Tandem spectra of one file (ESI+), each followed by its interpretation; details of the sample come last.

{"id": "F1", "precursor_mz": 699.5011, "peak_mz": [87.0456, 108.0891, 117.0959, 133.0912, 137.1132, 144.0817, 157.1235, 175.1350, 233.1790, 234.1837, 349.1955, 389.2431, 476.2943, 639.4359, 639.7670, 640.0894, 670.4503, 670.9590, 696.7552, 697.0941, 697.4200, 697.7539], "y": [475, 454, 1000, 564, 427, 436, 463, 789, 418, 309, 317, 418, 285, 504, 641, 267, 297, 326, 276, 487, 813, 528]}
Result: Fragments with one fitting formula: 144.0817 C10H10N+, 87.0456 C4H7O2+. Formula: undetermined. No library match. Elutes at 8.6 min.

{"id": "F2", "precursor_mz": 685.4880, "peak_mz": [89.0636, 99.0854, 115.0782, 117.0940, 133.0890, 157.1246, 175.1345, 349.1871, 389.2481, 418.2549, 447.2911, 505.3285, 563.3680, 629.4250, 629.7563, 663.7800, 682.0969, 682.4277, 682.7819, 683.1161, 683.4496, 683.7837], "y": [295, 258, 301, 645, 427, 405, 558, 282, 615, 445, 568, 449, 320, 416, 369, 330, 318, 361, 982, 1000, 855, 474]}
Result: Mass differences fit C4H8 to 629.4250. Fragments with one fitting formula: 157.1246 C9H17O2+. Formula: undetermined. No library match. Elutes at 9.8 min.

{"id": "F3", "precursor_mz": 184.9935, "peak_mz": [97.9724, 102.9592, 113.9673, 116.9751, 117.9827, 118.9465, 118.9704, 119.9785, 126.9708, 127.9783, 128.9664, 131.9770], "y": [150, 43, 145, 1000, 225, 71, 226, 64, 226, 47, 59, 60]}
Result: Likely inorganic or metal-containing ion. Elutes at 12.4 min.

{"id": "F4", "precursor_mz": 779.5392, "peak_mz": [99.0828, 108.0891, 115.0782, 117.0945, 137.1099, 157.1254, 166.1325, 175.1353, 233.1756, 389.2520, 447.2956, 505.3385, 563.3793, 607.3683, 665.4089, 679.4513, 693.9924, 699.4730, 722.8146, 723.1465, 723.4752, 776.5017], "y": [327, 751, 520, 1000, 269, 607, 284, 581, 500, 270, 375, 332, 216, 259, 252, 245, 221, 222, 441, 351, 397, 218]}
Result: Mass differences fit C4H8 to 723.4752. Formula: undetermined. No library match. Elutes at 9.0 min.

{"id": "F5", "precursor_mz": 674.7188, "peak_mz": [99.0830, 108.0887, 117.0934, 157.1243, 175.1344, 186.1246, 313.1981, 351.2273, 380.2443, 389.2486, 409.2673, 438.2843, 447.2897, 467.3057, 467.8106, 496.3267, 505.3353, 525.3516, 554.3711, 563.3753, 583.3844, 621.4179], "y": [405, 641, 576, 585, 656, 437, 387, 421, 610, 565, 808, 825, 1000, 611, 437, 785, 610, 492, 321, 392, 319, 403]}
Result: Fragments with one fitting formula: 157.1243 C9H17O2+. Formula: undetermined. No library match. Elutes at 11.3 min.

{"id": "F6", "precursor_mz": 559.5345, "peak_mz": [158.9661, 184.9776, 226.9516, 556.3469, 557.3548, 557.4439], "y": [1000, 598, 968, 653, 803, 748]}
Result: Likely inorganic or metal-containing ion. A better scan would help confirm this. Elutes at 11.6 min.

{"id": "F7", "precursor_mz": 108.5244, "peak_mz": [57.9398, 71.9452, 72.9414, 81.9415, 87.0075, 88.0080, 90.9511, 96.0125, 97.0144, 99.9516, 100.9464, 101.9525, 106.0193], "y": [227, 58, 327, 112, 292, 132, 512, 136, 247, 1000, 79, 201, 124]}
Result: Likely inorganic or metal-containing ion. Elutes at 12.4 min.

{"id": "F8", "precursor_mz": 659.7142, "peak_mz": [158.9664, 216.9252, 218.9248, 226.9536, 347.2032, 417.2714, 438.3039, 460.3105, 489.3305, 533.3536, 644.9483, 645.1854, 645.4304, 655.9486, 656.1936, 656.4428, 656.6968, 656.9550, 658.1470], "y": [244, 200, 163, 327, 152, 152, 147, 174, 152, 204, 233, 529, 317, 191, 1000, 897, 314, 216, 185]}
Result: Likely inorganic or metal-containing ion. A better scan would help confirm this. Elutes at 12.2 min.

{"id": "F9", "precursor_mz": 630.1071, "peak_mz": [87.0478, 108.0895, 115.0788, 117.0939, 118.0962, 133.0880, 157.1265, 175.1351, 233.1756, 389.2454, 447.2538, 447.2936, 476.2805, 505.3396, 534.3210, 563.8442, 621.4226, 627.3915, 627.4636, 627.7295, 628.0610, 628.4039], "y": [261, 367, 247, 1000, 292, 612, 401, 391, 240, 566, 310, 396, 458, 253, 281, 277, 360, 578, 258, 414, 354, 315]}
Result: Likely siloxane background ion. A better scan would help confirm this. Elutes at 9.0 min.

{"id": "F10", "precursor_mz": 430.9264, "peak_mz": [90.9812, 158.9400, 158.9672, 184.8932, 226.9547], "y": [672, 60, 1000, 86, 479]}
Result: Likely inorganic or metal-containing ion. Elutes at 12.3 min.

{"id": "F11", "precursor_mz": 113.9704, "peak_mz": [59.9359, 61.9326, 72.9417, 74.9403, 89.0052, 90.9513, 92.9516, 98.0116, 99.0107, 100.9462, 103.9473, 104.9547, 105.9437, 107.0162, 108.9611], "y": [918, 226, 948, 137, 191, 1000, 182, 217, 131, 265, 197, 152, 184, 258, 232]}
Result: Likely inorganic or metal-containing ion. Elutes at 12.4 min.

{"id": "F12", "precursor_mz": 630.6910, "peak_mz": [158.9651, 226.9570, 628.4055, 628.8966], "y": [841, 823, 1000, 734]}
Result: Likely inorganic or metal-containing ion. A better scan would help confirm this. Elutes at 11.6 min.

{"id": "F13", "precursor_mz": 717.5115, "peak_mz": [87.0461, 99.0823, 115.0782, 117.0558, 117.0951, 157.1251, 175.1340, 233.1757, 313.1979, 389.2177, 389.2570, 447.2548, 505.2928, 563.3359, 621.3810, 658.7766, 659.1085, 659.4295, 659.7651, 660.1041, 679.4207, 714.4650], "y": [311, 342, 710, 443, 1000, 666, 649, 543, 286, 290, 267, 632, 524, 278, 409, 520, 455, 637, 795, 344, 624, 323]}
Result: Fragments with one fitting formula: 99.0823 C6H11O+, 87.0461 C4H7O2+. Formula: undetermined. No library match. Elutes at 8.9 min.

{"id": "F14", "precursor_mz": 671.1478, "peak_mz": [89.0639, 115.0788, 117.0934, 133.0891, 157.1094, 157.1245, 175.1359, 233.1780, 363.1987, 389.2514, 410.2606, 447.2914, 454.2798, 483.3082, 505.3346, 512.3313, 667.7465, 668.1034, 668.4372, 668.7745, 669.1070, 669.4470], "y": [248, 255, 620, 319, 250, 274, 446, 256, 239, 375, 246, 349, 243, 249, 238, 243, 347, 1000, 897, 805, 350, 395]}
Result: Fragments with one fitting formula: 157.1245 C9H17O2+. Formula: undetermined. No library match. Elutes at 9.8 min.

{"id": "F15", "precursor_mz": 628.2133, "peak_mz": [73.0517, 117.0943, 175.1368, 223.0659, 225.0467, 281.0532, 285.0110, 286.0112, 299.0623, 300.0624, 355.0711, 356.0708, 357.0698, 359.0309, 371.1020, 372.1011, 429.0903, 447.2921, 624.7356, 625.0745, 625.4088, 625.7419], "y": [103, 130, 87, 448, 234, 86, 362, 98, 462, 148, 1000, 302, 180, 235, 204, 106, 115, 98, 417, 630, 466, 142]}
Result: Likely siloxane background ion. Elutes at 9.1 min.

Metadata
Sample origin: Mus musculus
Instrument: impact
Study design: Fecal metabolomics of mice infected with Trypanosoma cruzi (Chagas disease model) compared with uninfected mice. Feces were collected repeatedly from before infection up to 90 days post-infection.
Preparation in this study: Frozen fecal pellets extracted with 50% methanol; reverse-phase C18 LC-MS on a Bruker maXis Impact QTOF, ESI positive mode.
Extract: 50% methanol
Treatment: uninfected control
Method: LC-MS C18 positive ESI, maXis Impact
Infection phase: post
Health: healthy
Material: feces
Latitude and longitude as deposited: 32.84 N, 117.26 W
Time: day 3 post-infection
Accession: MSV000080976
